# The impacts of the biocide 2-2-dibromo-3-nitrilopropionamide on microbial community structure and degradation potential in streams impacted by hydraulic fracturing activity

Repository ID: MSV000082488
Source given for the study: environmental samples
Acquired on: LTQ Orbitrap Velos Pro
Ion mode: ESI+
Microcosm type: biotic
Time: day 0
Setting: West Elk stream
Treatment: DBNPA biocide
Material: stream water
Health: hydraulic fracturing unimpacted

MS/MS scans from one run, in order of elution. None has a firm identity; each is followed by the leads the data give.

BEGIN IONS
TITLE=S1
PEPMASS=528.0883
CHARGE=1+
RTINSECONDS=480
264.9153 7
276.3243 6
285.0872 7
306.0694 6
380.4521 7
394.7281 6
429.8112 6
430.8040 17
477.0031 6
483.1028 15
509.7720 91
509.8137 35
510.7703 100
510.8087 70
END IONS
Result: Likely inorganic or metal-containing ion.

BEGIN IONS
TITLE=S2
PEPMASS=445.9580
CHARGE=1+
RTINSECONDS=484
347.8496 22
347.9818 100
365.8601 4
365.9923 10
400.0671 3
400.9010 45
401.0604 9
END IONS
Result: Likely inorganic or metal-containing ion.

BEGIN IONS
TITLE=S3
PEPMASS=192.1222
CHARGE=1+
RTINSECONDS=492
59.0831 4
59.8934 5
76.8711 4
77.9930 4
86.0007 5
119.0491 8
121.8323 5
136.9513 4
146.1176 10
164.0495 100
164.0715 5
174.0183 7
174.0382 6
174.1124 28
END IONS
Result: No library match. Formula: undetermined. Precursor loses H2O to 174.1124, CH2O2 to 146.1176.

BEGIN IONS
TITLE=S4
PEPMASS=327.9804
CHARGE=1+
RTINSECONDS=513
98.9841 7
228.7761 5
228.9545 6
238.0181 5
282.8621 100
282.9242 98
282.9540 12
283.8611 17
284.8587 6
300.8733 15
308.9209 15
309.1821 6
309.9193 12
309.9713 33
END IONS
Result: Likely inorganic or metal-containing ion.

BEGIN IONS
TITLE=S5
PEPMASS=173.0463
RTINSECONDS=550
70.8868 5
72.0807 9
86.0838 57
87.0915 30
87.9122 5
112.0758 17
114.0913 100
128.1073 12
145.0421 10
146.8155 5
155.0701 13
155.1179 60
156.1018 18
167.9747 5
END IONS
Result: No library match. Formula: undetermined. Fragments with one fitting formula: 72.0807 C4H10N+.

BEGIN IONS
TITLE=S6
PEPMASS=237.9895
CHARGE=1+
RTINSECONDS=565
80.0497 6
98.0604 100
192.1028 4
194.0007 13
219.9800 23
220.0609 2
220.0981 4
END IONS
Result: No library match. Formula: undetermined. Precursor loses H2O to 219.9800, CO2 to 194.0007.

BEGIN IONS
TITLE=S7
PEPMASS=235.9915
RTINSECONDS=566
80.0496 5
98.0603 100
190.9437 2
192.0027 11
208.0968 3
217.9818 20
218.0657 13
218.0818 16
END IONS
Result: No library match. Candidate ion formulas, none certain: C7H11BrNO3+, score 0.25. Precursor loses H2O to 217.9818, CO2 to 192.0027.

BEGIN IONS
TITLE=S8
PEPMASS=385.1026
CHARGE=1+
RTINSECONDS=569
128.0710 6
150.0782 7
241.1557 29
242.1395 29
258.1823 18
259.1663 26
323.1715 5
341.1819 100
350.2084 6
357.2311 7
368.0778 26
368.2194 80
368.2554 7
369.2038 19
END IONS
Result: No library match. Formula: undetermined. Precursor loses NH3 to 368.0778. Fragments with one fitting formula: 128.0710 C6H10NO2+.

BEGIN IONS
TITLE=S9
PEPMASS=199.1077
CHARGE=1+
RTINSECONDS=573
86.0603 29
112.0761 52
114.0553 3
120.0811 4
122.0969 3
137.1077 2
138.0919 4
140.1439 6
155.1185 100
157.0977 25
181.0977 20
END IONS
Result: Tentative composition C9H15N2O3+. This spectrum alone may not be enough to confirm it.

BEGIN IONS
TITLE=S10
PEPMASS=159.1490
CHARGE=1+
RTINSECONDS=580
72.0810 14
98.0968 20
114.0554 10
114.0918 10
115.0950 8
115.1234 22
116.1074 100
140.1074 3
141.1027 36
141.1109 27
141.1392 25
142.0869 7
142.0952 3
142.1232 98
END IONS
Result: Ion C8H19N2O+, likely [M+H]+ of C8H18N2O; structure open.

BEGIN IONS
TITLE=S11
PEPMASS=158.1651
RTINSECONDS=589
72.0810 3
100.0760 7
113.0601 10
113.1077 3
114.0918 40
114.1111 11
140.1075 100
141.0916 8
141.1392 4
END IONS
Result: Tentative composition C8H20N3+. Another ion of the same compound would help confirm this. Some main peaks are unassigned, so the spectrum may be mixed.

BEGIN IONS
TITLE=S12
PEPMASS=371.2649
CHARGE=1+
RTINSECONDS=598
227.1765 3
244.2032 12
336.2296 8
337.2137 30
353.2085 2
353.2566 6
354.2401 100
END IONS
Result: [M+H]+ of C18H34N4O4; a weak lead is N'-[6-[(6-amino-6-oxohexanoyl)amino]hexyl]hexanediamide, NC(=O)CCCCC(=O)NCCCCCCNC(=O)CCCCC(N)=O or something close to it.
Ranked candidates for C18H34N4O4 [M+H]+: N'-[6-[(6-amino-6-oxohexanoyl)amino]hexyl]hexanediamide, NC(=O)CCCCC(=O)NCCCCCCNC(=O)CCCCC(N)=O, p=0.39 | none of these, p=0.61

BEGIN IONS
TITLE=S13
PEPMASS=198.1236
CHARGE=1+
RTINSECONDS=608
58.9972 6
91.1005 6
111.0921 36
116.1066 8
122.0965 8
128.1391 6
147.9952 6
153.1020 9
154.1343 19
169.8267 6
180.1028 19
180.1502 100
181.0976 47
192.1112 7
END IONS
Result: Ion C9H16N3O2+, likely [M+H]+ of C9H15N3O2; structure open. Some main peaks are unassigned, so the spectrum may be mixed.

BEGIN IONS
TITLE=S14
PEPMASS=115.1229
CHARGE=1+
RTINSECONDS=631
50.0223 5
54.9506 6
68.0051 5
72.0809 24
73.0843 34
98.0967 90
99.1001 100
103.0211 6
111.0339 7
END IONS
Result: Ion C6H15N2+, likely [M+H]+ of C6H14N2; structure open. Some main peaks are unassigned, so the spectrum may be mixed.

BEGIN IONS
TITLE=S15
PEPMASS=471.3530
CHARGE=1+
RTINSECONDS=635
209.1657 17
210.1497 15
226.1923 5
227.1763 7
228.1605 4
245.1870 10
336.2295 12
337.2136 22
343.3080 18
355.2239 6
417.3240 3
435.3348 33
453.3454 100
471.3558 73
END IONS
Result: [M+H]+ of C24H46N4O5; a weak lead is NCCCCCCNC(=O)CCCCC(=O)NCCCCCCNC(=O)CCCCC(=O)O or something close to it. Likely class: Fatty Acyls.
Ranked candidates for C24H46N4O5 [M+H]+: NCCCCCCNC(=O)CCCCC(=O)NCCCCCCNC(=O)CCCCC(=O)O, p=0.44 | none of these, p=0.56

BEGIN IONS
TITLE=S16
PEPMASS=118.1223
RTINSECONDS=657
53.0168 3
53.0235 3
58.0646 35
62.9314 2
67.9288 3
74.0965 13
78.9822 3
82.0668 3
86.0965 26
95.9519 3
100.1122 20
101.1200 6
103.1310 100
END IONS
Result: Ion C6H16NO+, likely [M+H]+ of C6H15NO; structure open. Some main peaks are unassigned, so the spectrum may be mixed.

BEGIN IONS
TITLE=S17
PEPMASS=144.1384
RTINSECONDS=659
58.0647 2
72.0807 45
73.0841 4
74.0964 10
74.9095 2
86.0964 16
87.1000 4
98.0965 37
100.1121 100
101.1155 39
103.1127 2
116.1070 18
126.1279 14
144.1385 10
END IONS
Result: Ion C8H18NO+, likely [M+H]+ of C8H17NO; structure open.
Ranked candidates for C8H17NO [M+H]+: 3-(diethylamino)butan-2-one, CCN(CC)C(C)C(C)=O, p=0.13 | none of these, p=0.87

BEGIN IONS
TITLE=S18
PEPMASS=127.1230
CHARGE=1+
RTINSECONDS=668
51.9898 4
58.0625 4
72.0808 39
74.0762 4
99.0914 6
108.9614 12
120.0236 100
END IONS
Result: Ion C7H15N2+, likely [M+H]+ of C7H14N2; structure open. Some main peaks are unassigned, so the spectrum may be mixed.

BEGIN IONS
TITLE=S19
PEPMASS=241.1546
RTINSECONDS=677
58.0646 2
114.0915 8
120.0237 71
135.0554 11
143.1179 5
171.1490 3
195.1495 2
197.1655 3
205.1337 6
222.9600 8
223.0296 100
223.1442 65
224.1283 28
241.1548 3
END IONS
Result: Tentative composition C12H21N2O3+. This scan alone may not settle the call. Some main peaks are unassigned, so the spectrum may be mixed.

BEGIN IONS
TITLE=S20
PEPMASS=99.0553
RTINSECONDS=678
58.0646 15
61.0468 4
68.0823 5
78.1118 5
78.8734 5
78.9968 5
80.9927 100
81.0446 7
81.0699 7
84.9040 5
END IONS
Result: Tentative composition C4H7N2O+. This spectrum alone may not be enough to confirm it. Some main peaks are unassigned, so the spectrum may be mixed.

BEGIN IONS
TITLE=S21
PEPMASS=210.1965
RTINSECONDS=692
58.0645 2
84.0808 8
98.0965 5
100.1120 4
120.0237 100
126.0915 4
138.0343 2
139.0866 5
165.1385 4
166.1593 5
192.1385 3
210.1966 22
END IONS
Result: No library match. Formula: undetermined. Fragments with one fitting formula: 166.1593 C11H20N+, 98.0965 C6H12N+, 84.0808 C5H10N+.

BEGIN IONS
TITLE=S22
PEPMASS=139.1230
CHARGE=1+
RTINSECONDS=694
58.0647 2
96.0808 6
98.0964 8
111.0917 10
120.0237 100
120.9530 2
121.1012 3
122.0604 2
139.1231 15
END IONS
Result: Ion C8H15N2+, likely [M+H]+ of C8H14N2; structure open. Some main peaks are unassigned, so the spectrum may be mixed.

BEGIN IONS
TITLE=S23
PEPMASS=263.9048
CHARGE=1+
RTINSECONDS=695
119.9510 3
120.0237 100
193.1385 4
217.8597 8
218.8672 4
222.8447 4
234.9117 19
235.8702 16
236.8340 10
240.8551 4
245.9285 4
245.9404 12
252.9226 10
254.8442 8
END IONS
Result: Likely inorganic or metal-containing ion.

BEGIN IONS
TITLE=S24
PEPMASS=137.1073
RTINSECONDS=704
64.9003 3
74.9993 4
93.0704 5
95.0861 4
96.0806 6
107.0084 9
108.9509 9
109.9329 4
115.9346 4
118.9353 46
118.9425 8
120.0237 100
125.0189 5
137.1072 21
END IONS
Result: Tentative composition C8H13N2+. Some main peaks are unassigned, so the spectrum may be mixed.

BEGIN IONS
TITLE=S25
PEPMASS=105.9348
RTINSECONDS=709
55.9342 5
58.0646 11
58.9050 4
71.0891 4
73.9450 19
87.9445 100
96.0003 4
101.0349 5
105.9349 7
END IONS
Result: Likely inorganic or metal-containing ion.

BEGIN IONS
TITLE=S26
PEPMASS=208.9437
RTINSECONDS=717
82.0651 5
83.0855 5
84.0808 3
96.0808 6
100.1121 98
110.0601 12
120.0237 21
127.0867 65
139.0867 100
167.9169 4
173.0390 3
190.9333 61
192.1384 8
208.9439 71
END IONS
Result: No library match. Formula: undetermined. Precursor loses H2O to 190.9333.

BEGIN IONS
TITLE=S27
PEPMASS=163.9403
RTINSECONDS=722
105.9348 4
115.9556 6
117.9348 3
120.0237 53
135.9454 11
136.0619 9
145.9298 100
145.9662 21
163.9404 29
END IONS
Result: Likely inorganic or metal-containing ion.

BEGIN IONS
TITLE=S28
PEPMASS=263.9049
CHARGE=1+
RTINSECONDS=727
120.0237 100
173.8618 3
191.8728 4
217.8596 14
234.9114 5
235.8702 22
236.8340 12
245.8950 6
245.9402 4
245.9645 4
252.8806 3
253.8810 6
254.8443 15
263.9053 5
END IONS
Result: Likely inorganic or metal-containing ion.

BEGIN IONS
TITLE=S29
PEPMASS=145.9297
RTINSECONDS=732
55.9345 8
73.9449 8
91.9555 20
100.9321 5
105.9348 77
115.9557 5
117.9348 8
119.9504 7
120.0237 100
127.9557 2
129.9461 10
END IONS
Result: Likely inorganic or metal-containing ion.
